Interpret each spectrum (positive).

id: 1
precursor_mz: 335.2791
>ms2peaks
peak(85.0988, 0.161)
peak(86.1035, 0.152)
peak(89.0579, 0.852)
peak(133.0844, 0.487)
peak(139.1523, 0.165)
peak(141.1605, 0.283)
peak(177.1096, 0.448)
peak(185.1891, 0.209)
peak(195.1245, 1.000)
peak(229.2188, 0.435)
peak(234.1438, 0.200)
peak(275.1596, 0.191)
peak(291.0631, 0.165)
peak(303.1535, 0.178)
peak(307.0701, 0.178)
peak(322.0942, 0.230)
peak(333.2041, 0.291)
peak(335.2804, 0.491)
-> Tentative composition C18H39O5+. Some main peaks are unassigned, so the spectrum may be mixed. Elutes at 7.0 min.

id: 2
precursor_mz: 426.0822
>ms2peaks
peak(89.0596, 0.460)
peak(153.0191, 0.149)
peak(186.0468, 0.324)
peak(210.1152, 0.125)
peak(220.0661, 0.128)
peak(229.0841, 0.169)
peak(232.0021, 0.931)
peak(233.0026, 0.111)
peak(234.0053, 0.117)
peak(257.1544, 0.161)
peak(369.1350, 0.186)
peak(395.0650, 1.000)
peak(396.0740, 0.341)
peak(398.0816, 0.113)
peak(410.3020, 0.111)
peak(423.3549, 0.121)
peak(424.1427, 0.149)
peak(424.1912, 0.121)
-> Tentative composition C19H18ClN3NaO5+. This ion alone may not settle the call. Confidence 0.88. Elutes at 7.0 min.
Annotated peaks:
m/z 395.0650 C18H15ClN3NaO4+•
m/z 232.0021 C11H5ClN2O2+•
m/z 210.1152 C14H14N2+•
m/z 153.0191 C5H7ClN2Na+

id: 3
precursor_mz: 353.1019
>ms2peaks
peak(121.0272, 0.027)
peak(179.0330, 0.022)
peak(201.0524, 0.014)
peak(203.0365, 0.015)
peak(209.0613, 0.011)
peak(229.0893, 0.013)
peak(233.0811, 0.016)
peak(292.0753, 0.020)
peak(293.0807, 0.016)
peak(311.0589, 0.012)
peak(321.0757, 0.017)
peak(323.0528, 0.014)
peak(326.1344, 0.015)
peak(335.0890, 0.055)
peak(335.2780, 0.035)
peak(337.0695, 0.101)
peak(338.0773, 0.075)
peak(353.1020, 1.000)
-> Tentative composition C20H17O6+. Confidence 0.87. Elutes at 6.9 min.
Ranked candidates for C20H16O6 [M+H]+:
0.10 CC1(C)C=Cc2c(cc3oc(Oc4ccc(O)cc4)cc(=O)c3c2O)O1
0.06 Cycloartocarpesin, CC1(C)C=Cc2c(cc3oc(-c4ccc(O)cc4O)cc(=O)c3c2O)O1
0.06 Artochamin c, CC1(C)C=Cc2c(cc(O)c3c(=O)cc(-c4ccc(O)c(O)c4)oc23)O1
0.05 CC1(C)C=Cc2c(O)cc3oc(-c4ccc(O)cc4O)cc(=O)c3c2O1
0.73 other
Annotated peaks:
m/z 353.1020 C20H17O6+ precursor
m/z 338.0773 C19H14O6+•
m/z 337.0695 C19H13O6+ loss of CH4
m/z 323.0528 C18H11O6+ loss of C2H6
m/z 321.0757 C19H13O5+ loss of CH4O
m/z 293.0807 C18H13O4+ loss of C2H4O2
m/z 233.0811 C13H13O4+ loss of C7H4O2
m/z 179.0330 C9H7O4+ loss of C11H10O2

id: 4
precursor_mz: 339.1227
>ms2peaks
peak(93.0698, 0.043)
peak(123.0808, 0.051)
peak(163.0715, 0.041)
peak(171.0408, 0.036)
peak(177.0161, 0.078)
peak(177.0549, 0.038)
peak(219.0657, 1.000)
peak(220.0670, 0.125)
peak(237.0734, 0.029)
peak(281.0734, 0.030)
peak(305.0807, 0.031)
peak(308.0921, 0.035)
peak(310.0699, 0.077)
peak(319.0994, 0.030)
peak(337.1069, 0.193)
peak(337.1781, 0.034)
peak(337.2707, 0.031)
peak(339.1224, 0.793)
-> C20H19O5+; most likely C20H18O5 as [M+H]+. No structure assigned. This scan alone may not settle the call. Confidence 0.93. Elutes at 6.7 min.
Ranked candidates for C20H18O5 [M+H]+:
0.08 CC1(C)C=Cc2c(cc(O)c(C(=O)C=Cc3ccc(O)cc3)c2O)O1
0.03 CC1(C)C=Cc2c(cc(O)c3c2OC(c2ccc(O)cc2)CC3=O)O1
0.89 other
Annotated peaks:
m/z 339.1224 C20H19O5+ precursor
m/z 219.0657 C12H11O4+ loss of C8H8O
m/z 123.0808 C8H11O+
m/z 93.0698 C7H9+

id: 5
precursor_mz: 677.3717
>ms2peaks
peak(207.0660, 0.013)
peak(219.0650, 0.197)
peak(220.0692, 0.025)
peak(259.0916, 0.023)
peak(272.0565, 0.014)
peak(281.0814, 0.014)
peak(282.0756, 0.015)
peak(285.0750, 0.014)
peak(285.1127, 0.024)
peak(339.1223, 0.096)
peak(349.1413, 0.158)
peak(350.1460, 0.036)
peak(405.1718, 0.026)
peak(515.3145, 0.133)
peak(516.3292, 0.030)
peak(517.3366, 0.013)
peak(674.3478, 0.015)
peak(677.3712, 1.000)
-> Tentative composition C31H58NaO14+. This scan alone may not settle the call. Confidence 0.89. Elutes at 7.0 min.
Annotated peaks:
m/z 677.3712 C31H58NaO14+ precursor
m/z 517.3366 C27H49O9+ loss of C4H9NaO5
m/z 516.3292 C27H48O9+•
m/z 405.1718 C16H30NaO10+
m/z 339.1223 C20H19O5+
m/z 285.1127 C17H17O4+
m/z 285.0750 C16H13O5+
m/z 281.0814 C17H13O4+
m/z 219.0650 C12H11O4+

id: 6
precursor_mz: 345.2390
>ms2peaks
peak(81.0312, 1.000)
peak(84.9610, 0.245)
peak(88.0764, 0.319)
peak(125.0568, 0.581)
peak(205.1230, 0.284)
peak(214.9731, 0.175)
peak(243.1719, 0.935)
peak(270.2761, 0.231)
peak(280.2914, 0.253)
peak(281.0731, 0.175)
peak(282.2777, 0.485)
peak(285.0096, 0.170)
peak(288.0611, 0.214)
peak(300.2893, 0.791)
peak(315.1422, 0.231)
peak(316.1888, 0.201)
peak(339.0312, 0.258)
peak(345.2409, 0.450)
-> Tentative composition C20H34NaO3+. This scan alone may not settle the call. Some main peaks are unassigned, so the spectrum may be mixed. Elutes at 7.0 min.

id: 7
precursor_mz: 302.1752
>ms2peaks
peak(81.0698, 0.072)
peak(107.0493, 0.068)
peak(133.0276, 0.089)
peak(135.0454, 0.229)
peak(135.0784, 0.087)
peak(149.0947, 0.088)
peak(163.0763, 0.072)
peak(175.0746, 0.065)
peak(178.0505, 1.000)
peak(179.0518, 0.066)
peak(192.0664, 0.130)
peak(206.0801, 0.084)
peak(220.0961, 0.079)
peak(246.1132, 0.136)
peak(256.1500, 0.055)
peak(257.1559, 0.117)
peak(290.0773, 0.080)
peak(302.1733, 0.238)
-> Tentative composition C18H24NO3+. This scan alone may not settle the call. Confidence 0.81. Elutes at 6.7 min.
Annotated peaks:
m/z 302.1733 C18H24NO3+ precursor
m/z 246.1132 C14H16NO3+ loss of C4H8
m/z 220.0961 C12H14NO3+ loss of C6H10
m/z 206.0801 C11H12NO3+ loss of C7H12
m/z 178.0505 C9H8NO3+ loss of C9H16
m/z 175.0746 C11H11O2+ loss of C7H13NO
m/z 133.0276 C8H5O2+ loss of C10H19NO
m/z 107.0493 C7H7O+ loss of C11H17NO2
m/z 81.0698 C6H9+

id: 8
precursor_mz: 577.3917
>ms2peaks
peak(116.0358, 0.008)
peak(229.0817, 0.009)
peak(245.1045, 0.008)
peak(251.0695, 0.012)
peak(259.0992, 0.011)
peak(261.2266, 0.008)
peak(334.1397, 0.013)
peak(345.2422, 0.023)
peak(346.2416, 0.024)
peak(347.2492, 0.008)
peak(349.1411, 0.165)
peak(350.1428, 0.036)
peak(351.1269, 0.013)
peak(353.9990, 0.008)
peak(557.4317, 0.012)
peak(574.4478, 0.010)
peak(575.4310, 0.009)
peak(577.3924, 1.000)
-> Ion formula C28H58NaO10+; adduct and structure open. This ion alone may not settle the call. Elutes at 6.9 min.

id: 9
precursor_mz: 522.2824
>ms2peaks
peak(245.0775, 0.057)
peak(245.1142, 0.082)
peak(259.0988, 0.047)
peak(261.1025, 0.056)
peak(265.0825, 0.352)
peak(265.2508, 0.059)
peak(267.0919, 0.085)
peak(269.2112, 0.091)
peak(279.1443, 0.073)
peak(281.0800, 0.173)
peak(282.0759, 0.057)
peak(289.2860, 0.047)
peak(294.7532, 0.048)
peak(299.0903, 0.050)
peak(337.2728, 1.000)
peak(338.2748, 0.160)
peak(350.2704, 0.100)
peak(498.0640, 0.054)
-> Tentative composition C24H45NO9P+. Confidence 0.84. Elutes at 6.7 min.
Annotated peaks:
m/z 337.2728 C21H37O3+ loss of C3H8NO6P
m/z 281.0800 C17H13O4+
m/z 269.2112 C16H29O3+
m/z 265.2508 C18H33O+
m/z 265.0825 C10H18O6P+
m/z 245.1142 C8H22O6P+
m/z 245.0775 C7H18O7P+

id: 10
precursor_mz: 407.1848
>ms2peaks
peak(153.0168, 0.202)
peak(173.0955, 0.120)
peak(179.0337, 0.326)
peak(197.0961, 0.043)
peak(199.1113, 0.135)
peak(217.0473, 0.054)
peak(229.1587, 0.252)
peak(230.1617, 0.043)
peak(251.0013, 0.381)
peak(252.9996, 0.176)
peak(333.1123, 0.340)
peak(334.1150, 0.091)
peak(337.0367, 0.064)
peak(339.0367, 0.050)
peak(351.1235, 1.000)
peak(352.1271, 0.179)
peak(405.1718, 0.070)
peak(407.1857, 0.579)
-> Tentative composition C25H27O5+. This ion alone may not settle the call. Confidence 0.68. Elutes at 6.9 min.
Annotated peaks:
m/z 407.1857 C25H27O5+ precursor
m/z 351.1235 C21H19O5+ loss of C4H8
m/z 333.1123 C21H17O4+ loss of C4H10O
m/z 229.1587 C16H21O+ loss of C9H6O4
m/z 199.1113 C14H15O+
m/z 197.0961 C14H13O+
m/z 179.0337 C9H7O4+
m/z 173.0955 C12H13O+

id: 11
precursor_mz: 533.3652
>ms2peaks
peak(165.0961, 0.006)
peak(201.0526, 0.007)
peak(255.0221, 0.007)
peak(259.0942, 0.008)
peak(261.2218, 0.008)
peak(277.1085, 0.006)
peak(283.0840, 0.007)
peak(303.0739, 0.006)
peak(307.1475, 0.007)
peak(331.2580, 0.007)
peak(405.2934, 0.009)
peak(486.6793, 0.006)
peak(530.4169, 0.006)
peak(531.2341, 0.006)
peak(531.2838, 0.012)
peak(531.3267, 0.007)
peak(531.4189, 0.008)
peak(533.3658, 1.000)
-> Tentative composition C26H54NaO9+. This ion alone may not settle the call. Elutes at 6.9 min.

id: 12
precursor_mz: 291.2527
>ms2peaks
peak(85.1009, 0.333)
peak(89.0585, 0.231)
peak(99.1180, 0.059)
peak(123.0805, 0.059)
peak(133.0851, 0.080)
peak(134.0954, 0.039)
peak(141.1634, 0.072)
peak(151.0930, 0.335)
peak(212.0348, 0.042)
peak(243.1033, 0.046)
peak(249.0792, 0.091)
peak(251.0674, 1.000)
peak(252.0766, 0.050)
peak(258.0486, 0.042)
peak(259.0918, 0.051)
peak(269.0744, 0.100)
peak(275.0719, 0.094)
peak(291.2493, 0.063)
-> Ion formula C16H35O4+; adduct and structure open. This scan alone may not settle the call. Some main peaks are unassigned, so the spectrum may be mixed. Elutes at 6.7 min.

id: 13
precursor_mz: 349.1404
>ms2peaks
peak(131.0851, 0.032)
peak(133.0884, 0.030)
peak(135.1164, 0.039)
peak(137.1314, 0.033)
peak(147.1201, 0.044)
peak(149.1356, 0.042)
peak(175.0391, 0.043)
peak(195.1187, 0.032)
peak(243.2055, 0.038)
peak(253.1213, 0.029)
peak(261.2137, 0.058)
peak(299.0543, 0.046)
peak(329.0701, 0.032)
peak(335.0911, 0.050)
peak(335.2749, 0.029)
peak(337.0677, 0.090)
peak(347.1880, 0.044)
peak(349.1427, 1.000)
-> Small ions: 137.1314 C10H17+, 135.1164 C10H15+, 131.0851 C10H11+. Formula: undetermined. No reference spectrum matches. Elutes at 7.0 min.

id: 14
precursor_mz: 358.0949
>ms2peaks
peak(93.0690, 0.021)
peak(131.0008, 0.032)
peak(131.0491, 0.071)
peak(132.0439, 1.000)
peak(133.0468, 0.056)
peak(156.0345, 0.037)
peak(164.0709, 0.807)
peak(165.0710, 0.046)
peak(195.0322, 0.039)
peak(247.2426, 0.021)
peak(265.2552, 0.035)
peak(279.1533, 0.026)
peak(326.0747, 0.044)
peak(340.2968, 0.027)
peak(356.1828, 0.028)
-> Likely COC(=O)Nc1ccccc1COc1ccn(-c2ccc(Cl)cc2)n1 (C18H16ClN3O3, [M+H]+). Confidence 0.73. Elutes at 7.1 min.
Ranked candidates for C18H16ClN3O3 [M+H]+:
0.73 COC(=O)Nc1ccccc1COc1ccn(-c2ccc(Cl)cc2)n1
0.27 other
Annotated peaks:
m/z 164.0709 C9H10NO2+ from *Cc1ccccc1NC(=O)OC
m/z 132.0439 C8H6NO+
m/z 131.0491 C9H7O+

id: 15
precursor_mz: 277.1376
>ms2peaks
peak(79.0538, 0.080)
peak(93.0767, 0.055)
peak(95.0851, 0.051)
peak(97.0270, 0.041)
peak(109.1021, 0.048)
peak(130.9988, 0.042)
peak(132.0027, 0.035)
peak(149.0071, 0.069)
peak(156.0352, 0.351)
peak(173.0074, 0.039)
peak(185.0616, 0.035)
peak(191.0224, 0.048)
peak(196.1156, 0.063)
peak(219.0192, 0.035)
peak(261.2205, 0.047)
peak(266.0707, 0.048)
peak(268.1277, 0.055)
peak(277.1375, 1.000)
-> Small ions: 95.0851 C7H11+, 79.0538 C6H7+. Formula: undetermined. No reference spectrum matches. Elutes at 7.0 min.

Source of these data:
Organism or sample type: Citrus sinensis
Mass spectrometer: maXis 4G
Preparation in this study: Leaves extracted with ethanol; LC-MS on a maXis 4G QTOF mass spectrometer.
Extract: ethanol
Material: leaf
Method: maXis 4G LC-MS
Project: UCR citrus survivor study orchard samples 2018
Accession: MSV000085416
